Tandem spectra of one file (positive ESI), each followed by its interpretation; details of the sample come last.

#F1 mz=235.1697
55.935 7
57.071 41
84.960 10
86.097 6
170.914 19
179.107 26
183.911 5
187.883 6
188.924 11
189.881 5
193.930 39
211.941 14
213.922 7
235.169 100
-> Mass differences fit C4H8 to 179.107. Fragments with one fitting formula: 86.097 C5H12N+, 57.071 C4H9+. Often a marker: 86.097 (leucine or isoleucine immonium); isomers are possible. No confident formula. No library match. Observed at 2.2 min.

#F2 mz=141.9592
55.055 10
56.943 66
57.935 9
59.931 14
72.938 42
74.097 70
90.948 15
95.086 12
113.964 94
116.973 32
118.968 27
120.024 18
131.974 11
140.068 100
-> Likely iron adduct ion: FeC3H4NO2+. Observed at 2.4 min.

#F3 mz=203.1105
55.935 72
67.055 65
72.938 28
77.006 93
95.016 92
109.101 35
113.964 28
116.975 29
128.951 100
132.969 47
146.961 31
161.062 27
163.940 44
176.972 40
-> Ion formula C10H19O2S+; adduct and structure open. A better scan would help confirm this. Much of the strong signal is not assigned to this ion. Observed at 2.2 min.

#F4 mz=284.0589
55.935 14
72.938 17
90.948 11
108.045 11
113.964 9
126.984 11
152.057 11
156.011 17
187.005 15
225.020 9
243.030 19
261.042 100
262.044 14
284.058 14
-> Fragments with one fitting formula: 108.045 C6H6NO+. No confident formula. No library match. Observed at 2.4 min.

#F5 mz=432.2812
70.066 5
87.045 8 C4H7O2+
89.060 100 C4H9O2+ from *CCOCCO
133.086 58 C6H13O3+ from *CCOCCOCCO
177.112 20 C8H17O4+ from *CCOCCOCCOCCO
221.138 5 C10H21O5+ from *CCOCCOCCOCCOCCO
415.253 30 C18H39O10+ (loss of NH3)
416.257 6
-> [M+NH4]+ of C18H38O10, probably Nonaethylene glycol, OCCOCCOCCOCCOCCOCCOCCOCCOCCO. Observed at 2.3 min.
Ranked candidates for C18H38O10 [M+NH4]+: Nonaethylene glycol, OCCOCCOCCOCCOCCOCCOCCOCCOCCO (0.87) | none of these (0.13)

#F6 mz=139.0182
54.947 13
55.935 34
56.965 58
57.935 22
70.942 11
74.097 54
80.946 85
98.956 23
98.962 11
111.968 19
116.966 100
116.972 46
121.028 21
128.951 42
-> Likely inorganic or metal-containing ion. A better scan would help confirm this. Observed at 2.2 min.

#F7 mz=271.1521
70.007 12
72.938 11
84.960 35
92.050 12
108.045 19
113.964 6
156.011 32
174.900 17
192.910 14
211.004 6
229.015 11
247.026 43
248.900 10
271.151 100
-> Fragments with one fitting formula: 108.045 C6H6NO+, 92.050 C6H6N+. No confident formula. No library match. Observed at 2.4 min.

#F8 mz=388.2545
70.066 5
84.081 5
87.044 6 C4H7O2+
89.060 100 C4H9O2+ from *CCOCCO
133.086 64 C6H13O3+ from *CCOCCOCCO
177.112 23 C8H17O4+ from *CCOCCOCCOCCO
371.227 40
372.229 7
-> [M+NH4]+ of C16H34O9, probably Octaethylene glycol, OCCOCCOCCOCCOCCOCCOCCOCCO. Observed at 2.2 min.
Ranked candidates for C16H34O9 [M+NH4]+: Octaethylene glycol, OCCOCCOCCOCCOCCOCCOCCOCCO (0.90) | none of these (0.10)

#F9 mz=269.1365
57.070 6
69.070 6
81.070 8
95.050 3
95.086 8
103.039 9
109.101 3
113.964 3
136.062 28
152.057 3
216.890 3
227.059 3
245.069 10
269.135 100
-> Tentative composition C12H22NaO5+. This spectrum alone may not be enough to confirm it. Observed at 2.4 min.

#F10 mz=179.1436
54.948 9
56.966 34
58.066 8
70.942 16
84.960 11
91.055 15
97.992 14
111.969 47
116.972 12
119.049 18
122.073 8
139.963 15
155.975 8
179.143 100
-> Ion formula C12H19O+; adduct and structure open. A better scan would help confirm this. Much of the strong signal is not assigned to this ion. Observed at 2.3 min.

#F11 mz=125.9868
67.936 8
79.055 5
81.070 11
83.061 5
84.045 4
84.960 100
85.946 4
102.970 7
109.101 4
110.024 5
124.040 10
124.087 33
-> No confident formula. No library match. Observed at 2.3 min.

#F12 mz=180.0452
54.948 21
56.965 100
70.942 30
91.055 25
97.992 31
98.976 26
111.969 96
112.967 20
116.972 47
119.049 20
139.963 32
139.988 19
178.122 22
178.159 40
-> Likely inorganic or metal-containing ion. Observed at 2.5 min.

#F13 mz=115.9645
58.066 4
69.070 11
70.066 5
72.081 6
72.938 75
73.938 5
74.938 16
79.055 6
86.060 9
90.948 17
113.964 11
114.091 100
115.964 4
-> Likely inorganic or metal-containing ion. A better scan would help confirm this. Observed at 2.2 min.

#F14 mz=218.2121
57.071 6 C4H9+
70.066 9 C4H8N+
71.086 3 C5H11+
88.076 15 C4H10NO+
102.092 4 C5H12NO+
106.086 8 C4H12NO2+
136.931 3
154.941 4
166.945 3
172.952 3
176.972 6
194.941 3
200.201 7 C12H26NO+ (loss of H2O)
218.211 100 C12H28NO2+ precursor
-> Tentatively 2-[2-hydroxyethyl(octyl)amino]ethanol, CCCCCCCCN(CCO)CCO (C12H27NO2, [M+H]+). Likely class: Organonitrogen compounds. Observed at 2.4 min.
Ranked candidates: 2-[2-hydroxyethyl(octyl)amino]ethanol, CCCCCCCCN(CCO)CCO as [M+H]+ (0.56) | Dodecanoic acid, CCCCCCCCCCCC(=O)O as [M+NH4]+ (0.07) | none of these (0.37)

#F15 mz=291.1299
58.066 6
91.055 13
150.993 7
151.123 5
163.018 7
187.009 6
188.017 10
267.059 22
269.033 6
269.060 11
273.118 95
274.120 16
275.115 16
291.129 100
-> Tentative composition C10H19N4O6+. This spectrum alone may not be enough to confirm it. Observed at 2.4 min.

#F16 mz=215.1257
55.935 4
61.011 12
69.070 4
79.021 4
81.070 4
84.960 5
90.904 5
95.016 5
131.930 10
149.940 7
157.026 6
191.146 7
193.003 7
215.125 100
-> No confident formula. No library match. Observed at 2.2 min.

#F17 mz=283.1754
62.930 14
72.938 10
84.960 11
89.060 100 C4H9O2+
113.964 8
121.966 16
133.086 44 C6H13O3+
152.057 8
177.112 11 C8H17O4+
208.883 9
239.148 9
241.883 10
259.894 8
283.176 10 C12H27O7+ precursor
-> Tentative composition C12H27O7+. A better scan would help confirm this. Observed at 2.2 min.

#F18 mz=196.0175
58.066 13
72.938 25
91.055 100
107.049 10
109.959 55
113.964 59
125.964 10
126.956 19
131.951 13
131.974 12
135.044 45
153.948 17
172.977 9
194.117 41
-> Likely inorganic or metal-containing ion. Observed at 2.3 min.

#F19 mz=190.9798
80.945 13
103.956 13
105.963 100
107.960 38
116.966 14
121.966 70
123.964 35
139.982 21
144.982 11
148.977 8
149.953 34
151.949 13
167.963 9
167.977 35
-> Likely inorganic or metal-containing ion. Observed at 2.2 min.

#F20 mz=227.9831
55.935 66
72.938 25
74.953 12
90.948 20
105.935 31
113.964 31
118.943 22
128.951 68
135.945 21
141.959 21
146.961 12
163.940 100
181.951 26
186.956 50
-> Likely inorganic or metal-containing ion. Observed at 2.2 min.

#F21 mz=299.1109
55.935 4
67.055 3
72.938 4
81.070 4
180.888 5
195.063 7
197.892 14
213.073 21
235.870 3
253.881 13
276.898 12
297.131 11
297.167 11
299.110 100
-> Fragments with one fitting formula: 81.070 C6H9+, 67.055 C5H7+. No confident formula. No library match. Observed at 2.4 min.

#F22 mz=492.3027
70.066 47
72.081 23
84.045 14
84.081 46
86.097 24
87.045 100 C4H7O2+
89.060 49 C4H9O2+
103.039 32 C4H7O3+
110.071 30
113.060 14 C6H9O2+
120.081 13
129.102 26
133.086 25 C6H13O3+
175.096 6
-> Tentative composition C20H46NO12+. Likely class: Organooxygen compounds. Observed at 2.3 min.

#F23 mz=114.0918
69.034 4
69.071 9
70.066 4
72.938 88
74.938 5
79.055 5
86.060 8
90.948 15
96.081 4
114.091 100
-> Tentative composition C6H12NO+. Observed at 2.2 min.

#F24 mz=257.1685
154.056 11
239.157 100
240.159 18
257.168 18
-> Tentative composition C13H25N2OS+. Observed at 2.4 min.

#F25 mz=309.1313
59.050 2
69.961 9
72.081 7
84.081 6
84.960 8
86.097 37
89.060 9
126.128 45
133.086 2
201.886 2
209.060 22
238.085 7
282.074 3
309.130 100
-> Fragments with one fitting formula: 133.086 C6H13O3+, 126.128 C8H16N+, 89.060 C4H9O2+, 86.097 C5H12N+, 84.081 C5H10N+, 72.081 C4H10N+. Often a marker: 89.060 (polyethylene glycol unit), 86.097 (leucine or isoleucine immonium); isomers are possible. No confident formula. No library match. Observed at 2.3 min.

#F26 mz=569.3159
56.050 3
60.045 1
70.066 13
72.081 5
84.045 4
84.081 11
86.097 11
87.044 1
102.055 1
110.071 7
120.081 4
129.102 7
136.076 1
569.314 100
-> Fragments with one fitting formula: 136.076 C8H10NO+, 120.081 C8H10N+, 110.071 C5H8N3+, 102.055 C4H8NO2+, 87.044 C4H7O2+, 86.097 C5H12N+, 84.081 C5H10N+, 84.045 C4H6NO+, 72.081 C4H10N+, 70.066 C4H8N+, 60.045 C2H6NO+, 56.050 C3H6N+. Often a marker: 120.081 (phenylalanine immonium), 110.071 (histidine immonium), 86.097 (leucine or isoleucine immonium); isomers are possible. Formula candidates: C31H45N4O4S+ 0.08. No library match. Observed at 2.3 min.

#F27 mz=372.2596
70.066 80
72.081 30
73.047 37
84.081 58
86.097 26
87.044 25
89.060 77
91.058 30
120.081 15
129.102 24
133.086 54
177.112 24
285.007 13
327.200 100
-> Fragments with one fitting formula: 120.081 C8H10N+, 89.060 C4H9O2+, 87.044 C4H7O2+, 86.097 C5H12N+, 84.081 C5H10N+, 72.081 C4H10N+, 70.066 C4H8N+. Often a marker: 120.081 (phenylalanine immonium), 89.060 (polyethylene glycol unit), 86.097 (leucine or isoleucine immonium); isomers are possible. No confident formula. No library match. Observed at 2.2 min.

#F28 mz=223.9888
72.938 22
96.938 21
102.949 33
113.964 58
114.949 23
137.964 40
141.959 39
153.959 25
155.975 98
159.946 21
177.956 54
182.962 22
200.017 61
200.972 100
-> Likely inorganic or metal-containing ion. Observed at 2.2 min.

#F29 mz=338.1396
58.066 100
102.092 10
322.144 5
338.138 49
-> Formula candidates: C20H20NO4+ 0.89. Assuming C20H20NO4+: peaks explained: 102.092 C5H12NO+, 58.066 C3H8N+. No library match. Observed at 2.4 min.

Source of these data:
Instrument: Q Exactive Plus
Run type: blank
Method: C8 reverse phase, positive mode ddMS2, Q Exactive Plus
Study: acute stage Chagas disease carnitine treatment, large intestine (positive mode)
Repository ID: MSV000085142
